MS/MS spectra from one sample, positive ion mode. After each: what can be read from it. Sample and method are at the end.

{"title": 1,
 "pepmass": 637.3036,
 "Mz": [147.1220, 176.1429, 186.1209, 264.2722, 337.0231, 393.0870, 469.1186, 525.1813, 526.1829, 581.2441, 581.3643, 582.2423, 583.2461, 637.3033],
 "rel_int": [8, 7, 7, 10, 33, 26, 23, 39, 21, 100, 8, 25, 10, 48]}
Best ion formula, uncertain: C23H46N6NaO13+. Observed at 519 s.

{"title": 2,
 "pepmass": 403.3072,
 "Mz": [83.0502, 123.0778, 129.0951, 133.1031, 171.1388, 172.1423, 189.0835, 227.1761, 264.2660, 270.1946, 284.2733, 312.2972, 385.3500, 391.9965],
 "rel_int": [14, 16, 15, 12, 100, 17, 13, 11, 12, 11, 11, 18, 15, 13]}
[M+H]+ of C22H42O6; a weak lead is Triethylene glycol bis(2-ethylhexanoate), CCCCC(CC)C(=O)OCCOCCOCCOC(=O)C(CC)CCCC or something close to it. Observed at 515 s.

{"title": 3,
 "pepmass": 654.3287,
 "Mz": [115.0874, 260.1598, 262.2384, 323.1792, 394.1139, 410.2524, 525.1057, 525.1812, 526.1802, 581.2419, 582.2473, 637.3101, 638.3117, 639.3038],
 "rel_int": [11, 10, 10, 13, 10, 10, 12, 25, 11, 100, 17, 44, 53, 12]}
Best ion formula, uncertain: C23H49N7NaO13+. Another ion of the same compound would help confirm this. Observed at 520 s.
Fragment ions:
- 115.0874 C5H11N2O+
- 262.2384 C14H32NO3+
- 394.1139 C7H20N7O12+
- 581.2419 C19H38N6NaO13+ loss of C4H11N

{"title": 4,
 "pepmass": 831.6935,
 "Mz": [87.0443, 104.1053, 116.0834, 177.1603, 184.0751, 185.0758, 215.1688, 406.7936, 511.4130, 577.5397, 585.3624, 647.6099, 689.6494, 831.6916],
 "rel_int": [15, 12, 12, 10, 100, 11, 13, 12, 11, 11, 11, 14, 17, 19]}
Likely the lipid SM 42:1;O3 (C47H95N2O7P, [M+H]+). Observed at 484 s.
Fragment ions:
- 87.0443 C4H7O2+
- 177.1603 C8H21N2O2+
- 184.0751 C12H10NO+
- 577.5397 C33H74N2O3P+
- 831.6916 precursor

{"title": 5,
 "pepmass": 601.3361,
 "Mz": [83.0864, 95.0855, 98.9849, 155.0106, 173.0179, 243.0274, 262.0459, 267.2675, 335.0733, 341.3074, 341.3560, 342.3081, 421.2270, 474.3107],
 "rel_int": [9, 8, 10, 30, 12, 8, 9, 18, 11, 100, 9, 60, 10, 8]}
Likely the lipid LPI 18:0 (C27H53O12P, [M+H]+). Observed at 424 s.
Fragment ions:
- 83.0864 C6H11+
- 95.0855 C7H11+
- 98.9849 H4O4P+
- 155.0106 C3H8O5P+
- 267.2675 C18H35O+
- 335.0733 C9H20O11P+
- 341.3074 C21H41O3+

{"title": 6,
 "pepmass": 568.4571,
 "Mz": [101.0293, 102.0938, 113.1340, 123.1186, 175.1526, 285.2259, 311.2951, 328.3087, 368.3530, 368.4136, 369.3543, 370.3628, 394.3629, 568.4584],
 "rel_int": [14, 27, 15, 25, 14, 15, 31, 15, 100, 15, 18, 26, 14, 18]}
Best ion formula, uncertain: C33H62NO6+. A better scan would help confirm this. Observed at 509 s.

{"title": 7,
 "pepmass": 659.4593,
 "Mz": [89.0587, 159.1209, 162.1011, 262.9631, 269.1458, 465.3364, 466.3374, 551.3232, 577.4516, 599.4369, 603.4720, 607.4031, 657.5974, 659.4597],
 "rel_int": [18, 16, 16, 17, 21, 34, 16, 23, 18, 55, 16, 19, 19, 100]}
Losses from the precursor: C2H4O2 to 599.4369. Fragments with one fitting formula: 89.0587 C4H9O2+. Possible markers: 89.0587 (polyethylene glycol unit). Formula: undetermined. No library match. Observed at 600 s.

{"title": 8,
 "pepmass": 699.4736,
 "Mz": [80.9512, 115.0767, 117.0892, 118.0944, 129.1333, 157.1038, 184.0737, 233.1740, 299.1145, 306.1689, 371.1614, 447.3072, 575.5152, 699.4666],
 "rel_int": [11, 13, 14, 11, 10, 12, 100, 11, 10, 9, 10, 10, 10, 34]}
Fragments with one fitting formula: 115.0767 C6H11O2+. Formula: undetermined. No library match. Observed at 548 s.

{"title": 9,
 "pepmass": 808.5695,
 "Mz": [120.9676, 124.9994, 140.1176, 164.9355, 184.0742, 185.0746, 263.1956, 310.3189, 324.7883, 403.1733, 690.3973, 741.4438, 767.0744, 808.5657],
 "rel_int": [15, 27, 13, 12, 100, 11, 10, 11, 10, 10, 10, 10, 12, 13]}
Ion C42H83NO11P+, likely [M+H]+ of C42H82NO11P; structure open. Likely class: Glycerophospholipids. Observed at 468 s.
Fragment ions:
- 120.9676 C2H2O4P+
- 124.9994 C2H6O4P+
- 808.5657 precursor
Possible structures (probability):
- CCCCCCCCCCCCCCCC(=O)OCC(COP(=O)([O-])OCC[N+](C)(C)C)OC(=O)CCCCCCCC1OOC(CCCCCCCC)O1 as [M+H]+ 0.47
- CCCCCCCCCCCCCCCC(=O)OCC(COP(=O)(O)OCC[N+](C)(C)C)OC(=O)CCCCCCCC1OOOC1CCCCCCCC as [M]+ 0.08
- something else 0.45

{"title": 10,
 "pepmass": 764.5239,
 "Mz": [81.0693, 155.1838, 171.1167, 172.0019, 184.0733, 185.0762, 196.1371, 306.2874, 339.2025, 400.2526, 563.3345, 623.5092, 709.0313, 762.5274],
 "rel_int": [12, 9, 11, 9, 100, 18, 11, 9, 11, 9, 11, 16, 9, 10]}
Best ion formula, uncertain: C43H75NO8P+. Likely class: Glycerophospholipids. Observed at 562 s.
Fragment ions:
- 81.0693 C6H9+
- 171.1167 C13H15+
- 184.0733 C5H15NO4P+

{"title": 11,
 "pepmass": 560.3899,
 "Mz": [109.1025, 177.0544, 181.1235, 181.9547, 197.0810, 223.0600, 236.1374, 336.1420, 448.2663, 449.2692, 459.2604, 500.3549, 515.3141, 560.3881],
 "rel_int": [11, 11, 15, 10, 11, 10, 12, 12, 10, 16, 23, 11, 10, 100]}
Best ion formula, uncertain: C31H55NNaO6+. A better scan would help confirm this. Observed at 575 s.

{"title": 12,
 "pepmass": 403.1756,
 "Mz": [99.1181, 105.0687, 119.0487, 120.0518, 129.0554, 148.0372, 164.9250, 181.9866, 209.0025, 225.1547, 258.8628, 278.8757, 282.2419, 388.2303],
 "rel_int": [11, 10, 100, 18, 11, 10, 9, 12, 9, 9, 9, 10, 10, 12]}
Best ion formula, uncertain: C22H27O7+. Observed at 329 s.
Fragment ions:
- 99.1181 C7H15+
- 105.0687 C8H9+
- 119.0487 C8H7O+
- 129.0554 C6H9O3+

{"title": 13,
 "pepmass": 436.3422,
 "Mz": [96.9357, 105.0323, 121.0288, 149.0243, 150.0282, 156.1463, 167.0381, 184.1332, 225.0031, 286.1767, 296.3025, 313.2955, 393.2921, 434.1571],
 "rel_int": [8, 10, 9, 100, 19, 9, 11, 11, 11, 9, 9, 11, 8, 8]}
Best ion formula, uncertain: C26H46NO4+. Likely class: Benzene and substituted derivatives. Observed at 588 s.
Fragment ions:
- 105.0323 C7H5O+
- 121.0288 C7H5O2+
- 149.0243 C8H5O3+
- 184.1332 C10H18NO2+
Possible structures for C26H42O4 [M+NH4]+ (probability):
- Dinonyl phthalate, CCCCCCCCCOC(=O)c1ccccc1C(=O)OCCCCCCCCC 0.14
- Octyl decyl phthalate, CCCCCCCCCCOC(=O)c1ccccc1C(=O)OCCCCCCCC 0.06
- something else 0.80

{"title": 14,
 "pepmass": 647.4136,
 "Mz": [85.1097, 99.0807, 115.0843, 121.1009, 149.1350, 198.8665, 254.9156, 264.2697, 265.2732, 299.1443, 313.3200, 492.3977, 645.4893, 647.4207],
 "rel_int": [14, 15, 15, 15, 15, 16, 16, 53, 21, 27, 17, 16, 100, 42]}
Fragments with one fitting formula: 121.1009 C9H13+. Formula: undetermined. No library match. Observed at 599 s.

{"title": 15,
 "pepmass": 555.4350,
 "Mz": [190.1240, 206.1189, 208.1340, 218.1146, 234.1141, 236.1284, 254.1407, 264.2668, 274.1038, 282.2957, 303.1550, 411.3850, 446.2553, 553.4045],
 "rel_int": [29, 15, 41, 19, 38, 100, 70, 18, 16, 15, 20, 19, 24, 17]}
Best ion formula, uncertain: C31H59N2O6+. Another ion of the same compound would help confirm this. Observed at 582 s.
Fragment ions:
- 190.1240 C12H16NO+
- 206.1189 C12H16NO2+
- 208.1340 C12H18NO2+
- 234.1141 C13H16NO3+
- 236.1284 C13H18NO3+
- 254.1407 C13H20NO4+
- 264.2668 C18H34N+
- 303.1550 C13H23N2O6+
- 411.3850 C26H51O3+

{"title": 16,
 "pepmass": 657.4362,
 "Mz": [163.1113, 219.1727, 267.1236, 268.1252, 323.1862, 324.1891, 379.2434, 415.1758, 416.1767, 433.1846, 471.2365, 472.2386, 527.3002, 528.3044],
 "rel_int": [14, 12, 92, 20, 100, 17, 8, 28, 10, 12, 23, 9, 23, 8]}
[M+H]+ of C39H60O8; best candidate, uncertain: CC(C)(C)c1cc(CCC(=O)OCC(CO)(CO)COC(=O)CCc2cc(C(C)(C)C)c(O)c(C(C)(C)C)c2)cc(C(C)(C)C)c1O. Observed at 510 s.
Fragment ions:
- 163.1113 C11H15O+
- 219.1727 C15H23O+
- 267.1236 C14H19O5+
- 323.1862 C18H27O5+
- 415.1758 C23H27O7+
- 433.1846 C23H29O8+
- 471.2365 C27H35O7+
- 527.3002 C31H43O7+
Possible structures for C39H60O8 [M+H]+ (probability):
- CC(C)(C)c1cc(CCC(=O)OCC(CO)(CO)COC(=O)CCc2cc(C(C)(C)C)c(O)c(C(C)(C)C)c2)cc(C(C)(C)C)c1O 0.64
- CC(C)(C)c1cc(CCC(=O)OCC(C)(COC(=O)CCc2cc(C(C)(C)C)c(O)c(C(C)(C)C)c2)C(O)O)cc(C(C)(C)C)c1O 0.07
- something else 0.29

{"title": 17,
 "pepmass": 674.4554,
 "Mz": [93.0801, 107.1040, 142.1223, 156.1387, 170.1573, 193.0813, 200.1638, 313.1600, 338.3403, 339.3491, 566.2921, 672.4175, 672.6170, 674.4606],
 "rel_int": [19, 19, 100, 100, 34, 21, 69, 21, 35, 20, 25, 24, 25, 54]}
Formula: undetermined. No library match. Observed at 601 s.

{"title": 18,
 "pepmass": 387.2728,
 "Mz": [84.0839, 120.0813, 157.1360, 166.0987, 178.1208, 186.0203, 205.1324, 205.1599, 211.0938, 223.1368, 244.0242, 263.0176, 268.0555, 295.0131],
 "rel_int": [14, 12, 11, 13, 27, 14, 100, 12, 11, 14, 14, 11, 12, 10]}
Composition C20H36N4NaO2+; not identified further. A better scan would help confirm this. Observed at 239 s.
Fragment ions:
- 120.0813 C8H10N+
- 178.1208 C9H17NNaO+
- 205.1599 C14H21O+

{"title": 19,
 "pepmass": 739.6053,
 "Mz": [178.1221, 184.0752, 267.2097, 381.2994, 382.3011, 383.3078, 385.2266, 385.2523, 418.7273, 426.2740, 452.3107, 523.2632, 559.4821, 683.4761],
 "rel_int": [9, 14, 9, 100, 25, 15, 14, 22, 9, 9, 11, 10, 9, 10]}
Composition C42H84NaO8+; not identified further. A better scan would help confirm this. Observed at 551 s.

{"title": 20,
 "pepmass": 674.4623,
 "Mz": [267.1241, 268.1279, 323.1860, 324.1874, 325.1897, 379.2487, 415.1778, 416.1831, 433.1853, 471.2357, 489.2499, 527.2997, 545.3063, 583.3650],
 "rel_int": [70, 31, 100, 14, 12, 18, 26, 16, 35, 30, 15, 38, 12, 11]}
Likely CC(C)(C)c1cc(CCC(=O)OCC(CO)(CO)COC(=O)CCc2cc(C(C)(C)C)c(O)c(C(C)(C)C)c2)cc(C(C)(C)C)c1O (C39H60O8, [M+NH4]+). Observed at 510 s.
Fragment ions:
- 267.1241 C14H19O5+
- 323.1860 C18H27O5+
- 379.2487 C22H35O5+
- 433.1853 C23H29O8+
- 489.2499 C27H37O8+
Possible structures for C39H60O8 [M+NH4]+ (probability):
- CC(C)(C)c1cc(CCC(=O)OCC(CO)(CO)COC(=O)CCc2cc(C(C)(C)C)c(O)c(C(C)(C)C)c2)cc(C(C)(C)C)c1O 0.76
- something else 0.24

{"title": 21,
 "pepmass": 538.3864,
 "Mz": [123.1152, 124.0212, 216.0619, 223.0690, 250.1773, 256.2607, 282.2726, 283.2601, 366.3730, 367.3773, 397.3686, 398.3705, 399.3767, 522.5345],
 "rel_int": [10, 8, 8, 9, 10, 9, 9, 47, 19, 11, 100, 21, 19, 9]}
Best ion formula, uncertain: C27H57NO7P+. Likely class: Glycerophospholipids. Observed at 532 s.
Fragment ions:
- 216.0619 C5H15NO6P+
- 366.3730 C24H48NO+
- 397.3686 C25H49O3+

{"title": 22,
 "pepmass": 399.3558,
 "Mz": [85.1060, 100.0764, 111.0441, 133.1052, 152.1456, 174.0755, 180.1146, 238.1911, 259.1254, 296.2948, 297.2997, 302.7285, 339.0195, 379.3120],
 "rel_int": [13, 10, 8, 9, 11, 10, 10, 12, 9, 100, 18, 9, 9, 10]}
Ion C23H47N2O3+, likely [M+H]+ of C23H46N2O3; structure open. Observed at 402 s.
Fragment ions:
- 100.0764 C5H10NO+
- 111.0441 C6H7O2+
- 296.2948 C19H38NO+
Possible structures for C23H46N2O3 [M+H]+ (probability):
- pendecamaine, CCCCCCCCCCCCCCCC(=O)NCCC[N+](C)(C)CC(=O)[O-] 0.49
- something else 0.51

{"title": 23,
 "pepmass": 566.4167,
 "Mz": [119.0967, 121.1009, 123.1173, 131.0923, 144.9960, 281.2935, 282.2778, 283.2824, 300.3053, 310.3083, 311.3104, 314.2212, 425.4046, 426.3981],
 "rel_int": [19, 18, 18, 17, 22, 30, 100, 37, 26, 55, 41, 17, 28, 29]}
Best ion formula, uncertain: C29H61NO7P+. A better scan would help confirm this. Observed at 596 s.

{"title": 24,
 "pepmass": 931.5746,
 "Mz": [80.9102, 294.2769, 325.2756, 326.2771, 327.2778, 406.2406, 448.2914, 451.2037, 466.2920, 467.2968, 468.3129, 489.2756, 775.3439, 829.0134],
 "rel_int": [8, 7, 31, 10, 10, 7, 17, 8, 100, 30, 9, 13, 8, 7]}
Best ion formula, uncertain: C44H89N2O14P2+. A better scan would help confirm this. Observed at 396 s.
Fragment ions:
- 294.2769 C19H36NO+
- 327.2778 C22H35N2+

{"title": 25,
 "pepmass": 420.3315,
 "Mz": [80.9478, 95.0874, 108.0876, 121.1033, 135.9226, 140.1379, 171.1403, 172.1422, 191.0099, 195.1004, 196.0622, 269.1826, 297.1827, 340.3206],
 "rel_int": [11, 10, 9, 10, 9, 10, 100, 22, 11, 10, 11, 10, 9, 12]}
Best ion formula, uncertain: C22H46NO6+. Another ion of the same compound would help confirm this. Some main peaks are unassigned, so the spectrum may be mixed. Observed at 514 s.

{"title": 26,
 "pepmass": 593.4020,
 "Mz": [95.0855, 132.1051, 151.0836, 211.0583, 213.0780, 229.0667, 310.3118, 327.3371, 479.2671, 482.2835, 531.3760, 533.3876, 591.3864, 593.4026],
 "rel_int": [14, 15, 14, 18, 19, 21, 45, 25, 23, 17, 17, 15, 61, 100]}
Composition C32H58NaO8+; not identified further. A better scan would help confirm this. Observed at 605 s.

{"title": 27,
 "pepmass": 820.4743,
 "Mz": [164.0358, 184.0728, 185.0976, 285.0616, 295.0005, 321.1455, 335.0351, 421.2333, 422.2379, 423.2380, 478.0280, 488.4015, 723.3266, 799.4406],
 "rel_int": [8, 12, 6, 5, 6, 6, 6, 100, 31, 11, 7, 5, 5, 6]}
Best ion formula, uncertain: C36H78NaO14P2+. The selected precursor is its M+1 isotope peak. Observed at 425 s.

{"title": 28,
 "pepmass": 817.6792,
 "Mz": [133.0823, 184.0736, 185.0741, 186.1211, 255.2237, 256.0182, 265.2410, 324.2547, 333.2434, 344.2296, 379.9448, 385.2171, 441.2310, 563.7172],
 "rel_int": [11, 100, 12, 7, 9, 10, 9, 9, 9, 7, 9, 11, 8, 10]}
Tentatively the lipid PC O-38:2 (C46H90NO7P, [M+NH4]+). Observed at 469 s.
Fragment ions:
- 184.0736 C5H15NO4P+
- 324.2547 C19H34NO3+

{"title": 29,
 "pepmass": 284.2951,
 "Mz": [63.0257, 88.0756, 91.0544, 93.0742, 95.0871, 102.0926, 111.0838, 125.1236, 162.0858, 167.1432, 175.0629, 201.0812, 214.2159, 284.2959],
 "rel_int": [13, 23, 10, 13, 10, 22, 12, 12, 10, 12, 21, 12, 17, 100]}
Ion C18H38NO+, likely [M+H]+ of C18H37NO; structure open. Observed at 546 s.

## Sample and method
Species named by the depositors: Homo sapiens
MS platform: maXis
Preparation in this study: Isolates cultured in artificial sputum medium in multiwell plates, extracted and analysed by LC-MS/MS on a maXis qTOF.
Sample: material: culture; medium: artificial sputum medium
Dataset: CF Strains ASM Media
Tags: Cystic Fibrosis, isolates, pathogen
